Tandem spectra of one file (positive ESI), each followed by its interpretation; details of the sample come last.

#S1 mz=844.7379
MINOR: 545.5315 [C37H69O2+]; 571.5154; 573.5467 [C35H73O5+]; 575.5452; 601.5664; 809.8032 | MAJOR: 547.5089 [C36H67O3+]; 549.5387 [C40H69+]; 599.6014 [C41H77NO+•]; 827.7788
Tentative composition C53H98NO6+. (p = 0.72). Retention time: 26.9 min.

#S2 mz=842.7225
MINOR: 543.4664 [C35H61NO3+•]; 547.5099 [C36H67O3+]; 569.4822 [C37H63NO3+•]; 571.4965; 597.4966; 601.5516; 625.5464 | MAJOR: 521.4979 [C37H63N+•]; 549.5420 [C40H69+]; 825.7385
Tentative composition C53H96NO6+. (p = 0.80). Retention time: 26.6 min.

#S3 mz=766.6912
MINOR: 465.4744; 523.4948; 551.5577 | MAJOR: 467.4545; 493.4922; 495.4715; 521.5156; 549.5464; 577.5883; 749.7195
Tentative composition C47H92NO6+. Retention time: 26.7 min.

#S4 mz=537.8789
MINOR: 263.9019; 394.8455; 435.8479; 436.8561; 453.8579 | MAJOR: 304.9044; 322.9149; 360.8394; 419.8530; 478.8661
Reads as inorganic or metal-containing ion. (p = 0.80). Retention time: 26.5 min.

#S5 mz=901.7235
MINOR: 95.0854 [C7H11+]; 263.2375 [C18H31O+]; 303.2303 [C18H32NaO2+]; 600.5086; 601.5156 [C37H70NaO4+]; 623.4982 [C39H68NaO4+] | MAJOR: 599.5048 [C39H67O4+]; 621.4865; 622.4901; 901.7274 [C57H98NaO6+ (precursor)]
Tentative composition C57H98NaO6+. Retention time: 26.9 min.

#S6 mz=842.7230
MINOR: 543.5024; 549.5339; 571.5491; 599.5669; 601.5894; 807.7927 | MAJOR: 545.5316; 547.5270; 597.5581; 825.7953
The ion is C53H96NO6+. A better scan would help confirm this. Some main peaks are unassigned, so the spectrum may be mixed. Retention time: 26.4 min.

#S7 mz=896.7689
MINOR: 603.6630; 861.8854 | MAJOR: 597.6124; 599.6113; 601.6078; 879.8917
Tentative composition C57H102NO6+. Some main peaks are unassigned, so the spectrum may be mixed. Retention time: 27.0 min.

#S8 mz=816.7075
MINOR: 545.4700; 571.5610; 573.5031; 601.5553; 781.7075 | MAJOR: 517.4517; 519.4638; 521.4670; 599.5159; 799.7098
The ion is C51H94NO6+. A better scan would help confirm this. Retention time: 26.4 min.

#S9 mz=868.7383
MINOR: 571.5293 [C35H71O5+]; 573.5425; 595.5024; 601.5563 [C40H73O3+]; 623.5823; 833.7922 | MAJOR: 547.5240 [C40H67+]; 549.5139; 575.5444 [C41H69N+•]; 851.7767
Tentative composition C55H98NO6+. (p = 0.79). Retention time: 26.7 min.

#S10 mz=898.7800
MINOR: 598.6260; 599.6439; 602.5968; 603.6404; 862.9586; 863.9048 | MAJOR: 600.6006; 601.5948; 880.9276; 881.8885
Tentative composition C57H104NO6+. A better scan would help confirm this. Some main peaks are unassigned, so the spectrum may be mixed. Retention time: 26.9 min.

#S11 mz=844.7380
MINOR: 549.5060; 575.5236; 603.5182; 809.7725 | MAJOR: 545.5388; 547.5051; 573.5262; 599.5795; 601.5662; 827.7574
The ion is C53H98NO6+. A better scan would help confirm this. Retention time: 26.7 min.

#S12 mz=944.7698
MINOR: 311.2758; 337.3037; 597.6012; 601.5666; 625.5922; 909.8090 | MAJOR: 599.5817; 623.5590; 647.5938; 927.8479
Tentative composition C61H102NO6+. Retention time: 26.5 min.

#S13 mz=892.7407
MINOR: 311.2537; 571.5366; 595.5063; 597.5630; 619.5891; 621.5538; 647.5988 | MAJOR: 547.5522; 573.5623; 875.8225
The ion is C57H98NO6+. A better scan would help confirm this. Retention time: 26.4 min.

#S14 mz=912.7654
MINOR: 95.0853 [C7H11+]; 109.1013 [C8H13+]; 121.1014 [C9H13+]; 135.1172 [C10H15+]; 184.0739; 263.2372 [C18H31O+]; 265.2528 [C18H33O+]; 339.2900 [C21H39O3+]; 603.5328 [C39H71O4+] | MAJOR: 601.5195 [C39H69O4+]
Tentative composition C57H102NO7+. Retention time: 26.4 min.

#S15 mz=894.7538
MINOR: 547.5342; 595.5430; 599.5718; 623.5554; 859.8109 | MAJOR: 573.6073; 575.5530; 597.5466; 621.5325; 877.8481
Tentative composition C57H100NO6+. Retention time: 26.8 min.

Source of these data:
Mass spectrometer: LTQ Velos ETD
Run type: pooled QC
Method: LC-MS/MS lipidomics positive mode
Data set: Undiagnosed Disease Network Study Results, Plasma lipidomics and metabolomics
